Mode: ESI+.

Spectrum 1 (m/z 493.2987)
493.3003 / 100 [C22H46NaO10+ precursor]
177.1125 / 4 [C8H17O4+]
161.1180 / 2 [C8H17O3+]
147.1014 / 10 [C7H15O3+]
133.0860 / 15 [C6H13O3+]
117.0553 / 5 [C5H9O3+]
103.0756 / 10 [C5H11O2+]
103.0394 / 8 [C4H7O3+]
101.0605 / 5 [C5H9O2+]
89.0602 / 40 [C4H9O2+]
87.0448 / 6 [C4H7O2+]
73.0293 / 5 [C3H5O2+]
59.0500 / 27 [C3H7O+]
58.0660 / 2
What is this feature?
Tentative composition C22H46NaO10+. This ion alone may not settle the call. RT 106 s.

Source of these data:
Organism or sample type: Homo sapiens
Instrument: Q-Exactive MS
Study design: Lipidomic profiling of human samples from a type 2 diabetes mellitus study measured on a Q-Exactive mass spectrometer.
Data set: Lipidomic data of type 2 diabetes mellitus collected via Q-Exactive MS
